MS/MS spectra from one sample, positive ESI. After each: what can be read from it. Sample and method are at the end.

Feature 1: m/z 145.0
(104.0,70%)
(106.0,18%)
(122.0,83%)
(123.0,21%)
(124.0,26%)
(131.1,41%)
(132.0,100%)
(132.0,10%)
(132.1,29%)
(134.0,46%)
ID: Likely inorganic or metal-containing ion. Confidence 0.80. Eluted at 695 s.

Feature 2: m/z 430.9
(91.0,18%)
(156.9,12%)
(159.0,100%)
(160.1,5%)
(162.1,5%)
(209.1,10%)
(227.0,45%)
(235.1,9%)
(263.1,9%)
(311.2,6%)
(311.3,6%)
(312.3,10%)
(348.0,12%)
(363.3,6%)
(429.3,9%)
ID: Likely inorganic or metal-containing ion. Confidence 0.80. Eluted at 683 s.

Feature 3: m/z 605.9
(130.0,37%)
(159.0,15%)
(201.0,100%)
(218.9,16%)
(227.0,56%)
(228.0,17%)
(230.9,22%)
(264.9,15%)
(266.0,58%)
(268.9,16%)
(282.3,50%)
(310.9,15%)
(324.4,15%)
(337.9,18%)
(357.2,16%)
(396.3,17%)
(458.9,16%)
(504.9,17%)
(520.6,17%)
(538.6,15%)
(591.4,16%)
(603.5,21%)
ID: Likely inorganic or metal-containing ion. Confidence 0.65. Eluted at 731 s.

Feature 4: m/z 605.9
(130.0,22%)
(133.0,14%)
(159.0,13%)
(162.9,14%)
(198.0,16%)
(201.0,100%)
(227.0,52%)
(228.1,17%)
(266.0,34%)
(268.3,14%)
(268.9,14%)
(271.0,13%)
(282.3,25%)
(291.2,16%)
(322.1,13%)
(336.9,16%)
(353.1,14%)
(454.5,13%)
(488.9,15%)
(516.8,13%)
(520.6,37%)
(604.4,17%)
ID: Likely inorganic or metal-containing ion. Confidence 0.65. Eluted at 718 s.

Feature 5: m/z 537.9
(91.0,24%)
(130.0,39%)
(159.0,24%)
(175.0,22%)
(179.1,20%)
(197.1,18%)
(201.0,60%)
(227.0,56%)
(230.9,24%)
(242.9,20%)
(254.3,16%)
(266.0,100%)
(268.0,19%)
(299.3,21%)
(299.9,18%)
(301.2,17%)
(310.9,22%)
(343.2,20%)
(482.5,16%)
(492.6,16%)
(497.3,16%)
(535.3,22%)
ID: Likely inorganic or metal-containing ion. Confidence 0.65. Eluted at 713 s.

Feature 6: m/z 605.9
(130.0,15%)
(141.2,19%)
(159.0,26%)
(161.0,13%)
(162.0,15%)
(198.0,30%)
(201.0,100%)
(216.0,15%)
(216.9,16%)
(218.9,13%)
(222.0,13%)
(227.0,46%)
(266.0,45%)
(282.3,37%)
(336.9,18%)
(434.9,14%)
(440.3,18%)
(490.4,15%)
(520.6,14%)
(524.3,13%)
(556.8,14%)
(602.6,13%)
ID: Likely inorganic or metal-containing ion. Confidence 0.65. Eluted at 683 s.

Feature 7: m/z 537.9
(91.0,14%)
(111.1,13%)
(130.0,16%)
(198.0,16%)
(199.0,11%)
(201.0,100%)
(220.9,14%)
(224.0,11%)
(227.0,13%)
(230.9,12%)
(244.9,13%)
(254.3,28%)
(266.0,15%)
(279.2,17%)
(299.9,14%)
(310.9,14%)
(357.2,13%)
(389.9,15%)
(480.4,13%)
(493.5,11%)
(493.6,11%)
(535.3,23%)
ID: Likely inorganic or metal-containing ion. Confidence 0.65. Eluted at 692 s.

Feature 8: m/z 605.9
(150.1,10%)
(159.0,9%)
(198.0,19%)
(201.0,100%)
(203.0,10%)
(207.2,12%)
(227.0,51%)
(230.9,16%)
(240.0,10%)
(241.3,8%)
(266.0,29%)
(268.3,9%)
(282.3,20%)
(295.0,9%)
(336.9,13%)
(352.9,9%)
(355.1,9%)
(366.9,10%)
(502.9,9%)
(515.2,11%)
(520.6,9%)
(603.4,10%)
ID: Likely inorganic or metal-containing ion. Confidence 0.65. Eluted at 714 s.

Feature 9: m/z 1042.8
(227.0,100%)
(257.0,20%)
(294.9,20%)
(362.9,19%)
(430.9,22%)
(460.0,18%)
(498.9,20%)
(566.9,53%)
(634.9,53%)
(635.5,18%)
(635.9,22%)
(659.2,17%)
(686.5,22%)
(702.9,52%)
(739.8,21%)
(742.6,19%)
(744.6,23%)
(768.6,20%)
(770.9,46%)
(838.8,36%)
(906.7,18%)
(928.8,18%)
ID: Ion formula probably C64H109NNaO8+. Another ion of the same compound would help confirm this. Eluted at 683 s.

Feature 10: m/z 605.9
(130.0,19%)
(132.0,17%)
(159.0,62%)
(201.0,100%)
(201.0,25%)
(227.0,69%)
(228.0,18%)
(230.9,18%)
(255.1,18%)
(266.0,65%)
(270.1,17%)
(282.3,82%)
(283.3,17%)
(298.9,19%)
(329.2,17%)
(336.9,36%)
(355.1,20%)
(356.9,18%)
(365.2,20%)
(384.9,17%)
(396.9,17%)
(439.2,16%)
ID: Likely inorganic or metal-containing ion. Confidence 0.65. Eluted at 699 s.

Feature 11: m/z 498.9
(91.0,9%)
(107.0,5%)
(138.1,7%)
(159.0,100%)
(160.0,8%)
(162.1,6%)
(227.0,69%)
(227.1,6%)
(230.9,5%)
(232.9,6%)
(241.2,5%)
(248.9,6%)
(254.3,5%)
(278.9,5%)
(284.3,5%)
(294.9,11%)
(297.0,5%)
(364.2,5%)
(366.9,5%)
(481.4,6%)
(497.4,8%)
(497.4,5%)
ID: Likely inorganic or metal-containing ion. A better scan would help confirm this. Confidence 0.77. Eluted at 723 s.

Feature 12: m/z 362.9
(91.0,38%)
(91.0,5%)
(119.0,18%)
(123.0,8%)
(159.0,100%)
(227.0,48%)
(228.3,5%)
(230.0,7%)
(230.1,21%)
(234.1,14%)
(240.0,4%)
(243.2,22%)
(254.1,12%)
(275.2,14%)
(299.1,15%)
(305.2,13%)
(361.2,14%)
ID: Likely inorganic or metal-containing ion. A better scan would help confirm this. Confidence 0.68. Eluted at 725 s.

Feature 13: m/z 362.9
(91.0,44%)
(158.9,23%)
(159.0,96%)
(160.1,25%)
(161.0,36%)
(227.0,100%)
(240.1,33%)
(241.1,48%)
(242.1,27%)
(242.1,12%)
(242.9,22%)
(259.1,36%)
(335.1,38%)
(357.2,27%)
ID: Likely inorganic or metal-containing ion. A better scan would help confirm this. Confidence 0.78. Eluted at 692 s.

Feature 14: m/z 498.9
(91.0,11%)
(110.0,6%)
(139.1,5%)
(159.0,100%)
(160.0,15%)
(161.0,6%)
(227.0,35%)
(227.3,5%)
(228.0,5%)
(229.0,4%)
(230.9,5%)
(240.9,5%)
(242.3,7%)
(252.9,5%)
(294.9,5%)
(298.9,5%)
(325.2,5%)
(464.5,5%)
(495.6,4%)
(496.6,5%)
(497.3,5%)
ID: Likely inorganic or metal-containing ion. Confidence 0.65. Eluted at 691 s.

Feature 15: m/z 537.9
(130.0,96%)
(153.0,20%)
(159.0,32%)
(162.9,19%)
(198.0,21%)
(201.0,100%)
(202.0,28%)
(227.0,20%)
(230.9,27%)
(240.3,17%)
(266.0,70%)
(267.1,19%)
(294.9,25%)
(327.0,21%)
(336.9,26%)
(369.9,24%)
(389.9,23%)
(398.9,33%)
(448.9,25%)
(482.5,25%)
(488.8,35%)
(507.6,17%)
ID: Likely inorganic or metal-containing ion. Confidence 0.65. Eluted at 707 s.

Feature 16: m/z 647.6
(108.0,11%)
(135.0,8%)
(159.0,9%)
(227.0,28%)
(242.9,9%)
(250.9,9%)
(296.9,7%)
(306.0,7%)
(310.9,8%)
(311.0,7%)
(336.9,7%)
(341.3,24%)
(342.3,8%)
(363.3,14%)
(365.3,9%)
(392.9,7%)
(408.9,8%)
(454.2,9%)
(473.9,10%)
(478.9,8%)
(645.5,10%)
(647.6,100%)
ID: Likely inorganic or metal-containing ion. Confidence 0.65. Eluted at 709 s.

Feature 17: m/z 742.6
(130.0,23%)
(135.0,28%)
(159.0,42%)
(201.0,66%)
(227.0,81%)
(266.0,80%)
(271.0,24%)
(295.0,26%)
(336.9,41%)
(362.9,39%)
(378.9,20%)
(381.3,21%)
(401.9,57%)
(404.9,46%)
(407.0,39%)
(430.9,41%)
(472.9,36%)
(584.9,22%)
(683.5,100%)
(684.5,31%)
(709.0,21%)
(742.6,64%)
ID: Ion formula probably C42H81NO7P+. A better scan would help confirm this. Eluted at 684 s.

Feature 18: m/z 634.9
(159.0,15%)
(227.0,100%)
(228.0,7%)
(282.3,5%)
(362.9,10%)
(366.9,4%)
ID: Likely inorganic or metal-containing ion. Confidence 0.80. Eluted at 732 s.

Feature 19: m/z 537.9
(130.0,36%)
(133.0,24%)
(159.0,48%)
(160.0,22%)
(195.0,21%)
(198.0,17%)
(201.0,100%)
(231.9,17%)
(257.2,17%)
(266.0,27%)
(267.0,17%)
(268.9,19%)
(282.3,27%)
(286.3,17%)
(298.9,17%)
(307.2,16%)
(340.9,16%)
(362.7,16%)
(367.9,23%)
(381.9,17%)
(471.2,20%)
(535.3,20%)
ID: Likely inorganic or metal-containing ion. Confidence 0.65. Eluted at 694 s.

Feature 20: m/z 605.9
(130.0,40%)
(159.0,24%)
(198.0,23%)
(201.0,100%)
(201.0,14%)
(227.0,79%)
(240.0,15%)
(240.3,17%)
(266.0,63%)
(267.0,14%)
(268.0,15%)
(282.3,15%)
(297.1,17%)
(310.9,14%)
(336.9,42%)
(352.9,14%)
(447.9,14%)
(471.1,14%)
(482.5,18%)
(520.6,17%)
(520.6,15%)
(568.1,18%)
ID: Likely inorganic or metal-containing ion. Confidence 0.65. Eluted at 737 s.

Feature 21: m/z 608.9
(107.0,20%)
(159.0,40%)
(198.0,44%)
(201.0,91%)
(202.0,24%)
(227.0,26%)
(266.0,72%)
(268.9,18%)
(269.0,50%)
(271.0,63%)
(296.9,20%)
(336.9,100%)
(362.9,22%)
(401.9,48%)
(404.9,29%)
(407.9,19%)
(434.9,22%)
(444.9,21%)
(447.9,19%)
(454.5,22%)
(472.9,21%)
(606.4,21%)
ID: Likely inorganic or metal-containing ion. Confidence 0.65. Eluted at 704 s.

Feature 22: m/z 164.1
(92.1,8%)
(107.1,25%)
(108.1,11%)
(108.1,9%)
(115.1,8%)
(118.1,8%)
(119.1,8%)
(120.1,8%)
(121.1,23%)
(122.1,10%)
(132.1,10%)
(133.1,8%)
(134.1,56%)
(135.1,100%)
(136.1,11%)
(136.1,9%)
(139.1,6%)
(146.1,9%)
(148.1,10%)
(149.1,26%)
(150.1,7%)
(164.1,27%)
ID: C11H18N+; most likely C11H17N as [M+H]+. No structure assigned. A better scan would help confirm this. Confidence 0.92. Eluted at 687 s.

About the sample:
Species: Homo sapiens
MS platform: maXis
Preparation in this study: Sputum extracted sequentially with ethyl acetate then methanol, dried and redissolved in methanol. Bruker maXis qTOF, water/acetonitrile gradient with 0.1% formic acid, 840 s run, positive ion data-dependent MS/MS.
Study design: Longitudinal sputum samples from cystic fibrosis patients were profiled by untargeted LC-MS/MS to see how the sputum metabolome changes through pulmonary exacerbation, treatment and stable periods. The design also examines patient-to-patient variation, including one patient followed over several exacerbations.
Material: sputum
Clinical group: cystic fibrosis
Extract: ethyl acetate then methanol
Method: Bruker maXis qTOF, positive mode, LC-MS/MS
Study: CF Sputum Samples Exacerbation Longitudinal
Repository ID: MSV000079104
